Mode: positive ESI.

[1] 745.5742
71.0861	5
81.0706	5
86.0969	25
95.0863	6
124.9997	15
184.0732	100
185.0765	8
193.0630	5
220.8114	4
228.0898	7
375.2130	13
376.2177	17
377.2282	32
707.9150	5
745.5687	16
Fragments with one fitting formula: 95.0863 C7H11+, 86.0969 C5H12N+, 81.0706 C6H9+, 71.0861 C5H11+. Eluted at 20.9 min.

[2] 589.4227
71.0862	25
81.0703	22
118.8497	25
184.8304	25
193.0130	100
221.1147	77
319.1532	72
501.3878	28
Ion formula probably C32H62O7P+. A better scan would help confirm this. Eluted at 21.0 min.

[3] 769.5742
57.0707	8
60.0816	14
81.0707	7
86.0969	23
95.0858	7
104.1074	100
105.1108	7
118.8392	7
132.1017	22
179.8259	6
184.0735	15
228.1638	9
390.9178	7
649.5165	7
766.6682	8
Fragments with one fitting formula: 104.1074 C5H14NO+, 95.0858 C7H11+, 86.0969 C5H12N+, 81.0707 C6H9+. Possible markers: 104.1074 (choline). Eluted at 20.9 min.

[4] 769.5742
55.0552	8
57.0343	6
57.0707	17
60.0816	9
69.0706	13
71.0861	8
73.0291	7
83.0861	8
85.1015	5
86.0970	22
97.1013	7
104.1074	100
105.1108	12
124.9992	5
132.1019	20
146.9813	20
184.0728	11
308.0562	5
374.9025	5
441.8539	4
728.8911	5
Fragments with one fitting formula: 104.1074 C5H14NO+, 97.1013 C7H13+, 86.0970 C5H12N+, 83.0861 C6H11+, 73.0291 C3H5O2+, 71.0861 C5H11+, 69.0706 C5H9+. Possible markers: 104.1074 (choline). Eluted at 20.7 min.

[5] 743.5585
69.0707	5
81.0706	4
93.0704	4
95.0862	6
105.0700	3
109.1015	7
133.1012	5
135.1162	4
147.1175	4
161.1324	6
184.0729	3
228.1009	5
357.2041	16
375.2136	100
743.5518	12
Fragments with one fitting formula: 109.1015 C8H13+, 95.0862 C7H11+. Eluted at 21.0 min.

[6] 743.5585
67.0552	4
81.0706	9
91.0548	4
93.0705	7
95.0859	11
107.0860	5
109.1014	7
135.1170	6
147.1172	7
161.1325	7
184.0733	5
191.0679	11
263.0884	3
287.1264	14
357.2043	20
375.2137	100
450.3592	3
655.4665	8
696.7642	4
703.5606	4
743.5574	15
Ion formula probably C47H76NaO5+. Eluted at 21.2 min.

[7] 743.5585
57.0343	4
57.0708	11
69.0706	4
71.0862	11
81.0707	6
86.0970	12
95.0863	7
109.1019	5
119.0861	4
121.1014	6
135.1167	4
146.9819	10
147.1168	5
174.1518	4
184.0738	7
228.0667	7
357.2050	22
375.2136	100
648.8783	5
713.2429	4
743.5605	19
Fragments with one fitting formula: 121.1014 C9H13+, 109.1019 C8H13+, 95.0863 C7H11+, 86.0970 C5H12N+, 81.0707 C6H9+, 71.0862 C5H11+. Eluted at 20.7 min.

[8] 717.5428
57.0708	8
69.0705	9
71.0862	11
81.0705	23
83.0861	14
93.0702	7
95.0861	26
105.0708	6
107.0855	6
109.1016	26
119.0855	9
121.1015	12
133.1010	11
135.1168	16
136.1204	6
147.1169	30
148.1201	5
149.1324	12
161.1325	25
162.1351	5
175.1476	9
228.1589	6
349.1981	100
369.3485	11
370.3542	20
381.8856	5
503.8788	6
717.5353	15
Fragments with one fitting formula: 121.1015 C9H13+, 109.1016 C8H13+, 105.0708 C8H9+, 95.0861 C7H11+, 93.0702 C7H9+, 83.0861 C6H11+, 81.0705 C6H9+, 71.0862 C5H11+, 69.0705 C5H9+. Eluted at 21.1 min.

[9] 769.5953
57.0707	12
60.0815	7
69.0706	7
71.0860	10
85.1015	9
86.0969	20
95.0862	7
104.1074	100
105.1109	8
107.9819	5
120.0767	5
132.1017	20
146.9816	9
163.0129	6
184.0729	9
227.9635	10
Fragments with one fitting formula: 104.1074 C5H14NO+, 95.0862 C7H11+, 86.0969 C5H12N+, 85.1015 C6H13+, 71.0860 C5H11+, 69.0706 C5H9+, 60.0815 C3H10N+. Possible markers: 104.1074 (choline). Eluted at 20.8 min.

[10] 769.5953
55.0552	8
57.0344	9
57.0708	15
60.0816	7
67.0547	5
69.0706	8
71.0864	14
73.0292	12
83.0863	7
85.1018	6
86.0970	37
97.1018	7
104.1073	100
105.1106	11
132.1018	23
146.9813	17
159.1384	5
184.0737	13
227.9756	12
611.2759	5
Fragments with one fitting formula: 104.1073 C5H14NO+, 97.1018 C7H13+, 86.0970 C5H12N+, 85.1018 C6H13+, 83.0863 C6H11+, 73.0292 C3H5O2+, 69.0706 C5H9+. Possible markers: 104.1073 (choline). Eluted at 20.7 min.

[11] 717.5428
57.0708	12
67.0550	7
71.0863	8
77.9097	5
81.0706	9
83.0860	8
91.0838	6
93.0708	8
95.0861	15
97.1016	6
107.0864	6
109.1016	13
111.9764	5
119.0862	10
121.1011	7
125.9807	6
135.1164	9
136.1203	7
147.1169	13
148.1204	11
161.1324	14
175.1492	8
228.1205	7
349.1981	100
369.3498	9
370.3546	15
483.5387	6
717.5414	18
Fragments with one fitting formula: 119.0862 C9H11+, 109.1016 C8H13+, 107.0864 C8H11+, 97.1016 C7H13+, 95.0861 C7H11+, 83.0860 C6H11+, 81.0706 C6H9+, 71.0863 C5H11+. Eluted at 21.0 min.

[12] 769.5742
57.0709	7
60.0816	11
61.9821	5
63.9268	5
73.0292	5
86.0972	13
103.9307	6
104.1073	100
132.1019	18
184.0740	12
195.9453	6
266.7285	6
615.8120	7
Fragments with one fitting formula: 104.1073 C5H14NO+, 86.0972 C5H12N+. Possible markers: 104.1073 (choline). Eluted at 21.1 min.

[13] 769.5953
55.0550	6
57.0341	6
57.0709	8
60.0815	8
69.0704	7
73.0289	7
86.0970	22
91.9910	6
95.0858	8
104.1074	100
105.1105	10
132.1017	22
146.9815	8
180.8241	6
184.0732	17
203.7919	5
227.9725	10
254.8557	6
Fragments with one fitting formula: 104.1074 C5H14NO+, 95.0858 C7H11+, 86.0970 C5H12N+, 73.0289 C3H5O2+, 69.0704 C5H9+, 57.0341 C3H5O+. Possible markers: 104.1074 (choline). Eluted at 20.9 min.

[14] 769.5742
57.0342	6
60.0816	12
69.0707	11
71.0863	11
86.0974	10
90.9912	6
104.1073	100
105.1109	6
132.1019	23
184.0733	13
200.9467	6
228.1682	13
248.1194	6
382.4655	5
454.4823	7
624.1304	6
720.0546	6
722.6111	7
Fragments with one fitting formula: 104.1073 C5H14NO+, 71.0863 C5H11+. Possible markers: 104.1073 (choline). Eluted at 20.9 min.

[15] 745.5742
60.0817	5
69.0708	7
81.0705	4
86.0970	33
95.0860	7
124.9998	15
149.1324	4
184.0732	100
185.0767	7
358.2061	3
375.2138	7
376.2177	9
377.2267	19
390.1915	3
Fragments with one fitting formula: 95.0860 C7H11+, 86.0970 C5H12N+. Eluted at 20.9 min.

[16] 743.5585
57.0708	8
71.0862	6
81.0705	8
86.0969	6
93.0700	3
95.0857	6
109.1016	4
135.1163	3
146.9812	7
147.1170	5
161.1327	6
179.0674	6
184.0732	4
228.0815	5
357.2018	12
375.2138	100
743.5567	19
Fragments with one fitting formula: 161.1327 C12H17+, 95.0857 C7H11+, 86.0969 C5H12N+, 81.0705 C6H9+, 71.0862 C5H11+. Eluted at 20.7 min.

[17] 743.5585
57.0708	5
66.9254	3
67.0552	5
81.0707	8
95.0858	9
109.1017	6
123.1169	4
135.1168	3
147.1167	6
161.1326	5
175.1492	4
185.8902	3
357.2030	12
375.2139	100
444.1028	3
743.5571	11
Fragments with one fitting formula: 109.1017 C8H13+, 95.0858 C7H11+. Eluted at 21.1 min.

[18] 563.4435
57.0709	3
69.0707	4
71.0863	4
81.0704	7	C6H9+
95.0862	12	C7H11+
109.1014	5	C8H13+
133.1012	5	C10H13+
135.1168	5	C10H15+
147.1170	7	C11H15+
161.1325	6	C12H17+
195.0991	100	C9H16NaO3+
563.4434	14	C36H60NaO3+ precursor
Ion formula probably C36H60NaO3+. Eluted at 20.9 min.
Chance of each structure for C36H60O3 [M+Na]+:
- CC(C)CCCC(C)C1CCC2C3CC=C4CC(OC(=O)CCCCCCCC=O)CCC4(C)C3CCC12C: 0.34
- CC(=O)CCCCCCC(=O)OC1CCC2(C)C(=CCC3C2CCC2(C)C(C(C)CCCC(C)C)CCC32)C1: 0.07
- not listed: 0.59

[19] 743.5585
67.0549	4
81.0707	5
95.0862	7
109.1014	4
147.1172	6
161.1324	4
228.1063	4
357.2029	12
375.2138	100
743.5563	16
Fragments with one fitting formula: 147.1172 C11H15+, 95.0862 C7H11+, 81.0707 C6H9+. Eluted at 20.9 min.

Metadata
Source: Homo sapiens
Mass spectrometer: Q Exactive Plus
Study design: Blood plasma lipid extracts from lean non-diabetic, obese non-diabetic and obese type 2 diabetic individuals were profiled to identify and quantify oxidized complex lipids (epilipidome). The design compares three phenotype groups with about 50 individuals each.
Material: blood plasma
Clinical group: lean, no diabetes
Extract: MTBE/methanol
Data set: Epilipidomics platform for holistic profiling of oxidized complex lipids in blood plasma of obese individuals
